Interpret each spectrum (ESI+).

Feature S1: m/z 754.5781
104.075 8
147.089 8
161.107 7
184.051 43
189.142 7
203.158 8
294.303 10
307.286 9
330.267 18
349.187 10
361.264 69
362.267 18
392.283 21
611.536 10
613.555 100 [C41H73O3+ (C2H8NO4P lost)]
614.556 42
615.563 12
687.480 16
688.487 10
751.559 32
752.552 13
752.622 7
Tentative composition C43H81NO7P+. (p = 0.52). tR 9.2 min.

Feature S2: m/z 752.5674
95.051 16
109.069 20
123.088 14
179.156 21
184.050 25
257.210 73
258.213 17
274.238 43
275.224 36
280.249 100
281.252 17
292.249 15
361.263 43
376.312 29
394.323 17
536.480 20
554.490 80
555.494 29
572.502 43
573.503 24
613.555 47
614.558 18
Tentative composition C43H78NO9+. tR 9.3 min.

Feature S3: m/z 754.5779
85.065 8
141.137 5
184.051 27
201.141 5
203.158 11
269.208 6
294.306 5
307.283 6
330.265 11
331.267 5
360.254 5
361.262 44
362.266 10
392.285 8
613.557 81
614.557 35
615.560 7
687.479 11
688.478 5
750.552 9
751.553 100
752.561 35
Neutral losses: C2H8NO4P to 613.557. Small ions: 85.065 C5H9O+. No formula scored well. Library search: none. tR 9.2 min.

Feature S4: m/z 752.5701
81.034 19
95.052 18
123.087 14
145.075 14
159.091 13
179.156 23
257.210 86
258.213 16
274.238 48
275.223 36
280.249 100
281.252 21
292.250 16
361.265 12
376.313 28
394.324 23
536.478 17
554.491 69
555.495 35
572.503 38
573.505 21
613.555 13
Small ions: 81.034 C5H5O+. No formula scored well. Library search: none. tR 9.3 min.

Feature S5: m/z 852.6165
71.048 4
85.066 10
99.084 5
109.070 4
113.102 4
127.119 6
141.135 4
155.152 8
169.172 6
183.187 4
184.051 36 [C12H8O2+•]
425.295 4
428.307 7
665.587 22
666.591 12
667.602 100 [C45H79O3+ (C3H8NO6P lost)]
668.608 69 [C45H80O3+•]
669.607 14
670.613 4
687.483 5
850.672 6
850.739 5
Tentative composition C48H87NO9P+. (p = 0.52). tR 9.3 min.

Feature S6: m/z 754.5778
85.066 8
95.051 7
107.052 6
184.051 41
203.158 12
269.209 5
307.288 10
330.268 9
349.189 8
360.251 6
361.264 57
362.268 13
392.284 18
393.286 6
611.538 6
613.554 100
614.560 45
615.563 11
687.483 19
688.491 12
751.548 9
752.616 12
Tentative composition C43H81NO7P+. tR 9.2 min.

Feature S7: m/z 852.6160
85.066 11 [C5H9O+]
113.102 4
128.114 3
141.136 4
147.091 3
183.188 4
184.051 28
185.053 5
253.273 5
407.281 3
425.293 3
428.309 8
665.588 15 [C45H77O3+ (C3H10NO6P lost)]
666.593 9 [C41H81NO3P+ (C7H6O6 lost)]
667.604 100 [C45H79O3+ (C3H8NO6P lost)]
668.607 50
669.612 13
687.478 5
688.491 3
850.678 4
850.730 6
Tentative composition C48H87NO9P+. (p = 0.52). tR 9.3 min.

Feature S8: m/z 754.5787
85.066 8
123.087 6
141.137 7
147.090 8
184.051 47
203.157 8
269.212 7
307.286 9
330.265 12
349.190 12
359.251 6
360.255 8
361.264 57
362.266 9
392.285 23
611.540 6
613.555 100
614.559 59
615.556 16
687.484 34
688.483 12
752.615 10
Tentative composition C43H81NO7P+. tR 9.1 min.

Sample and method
Sample origin: Sarcophyton glaucum
Acquired on: maXis
Genotype: clade D
Latitude and longitude as deposited: 7.70 N, 134.56 E
Material: soft coral tissue, dried
Method: C18 reverse phase, ESI positive, maXis
Extract: dichloromethane-methanol (1:1)
Title: Sarcophyton coral samples from Palau
MassIVE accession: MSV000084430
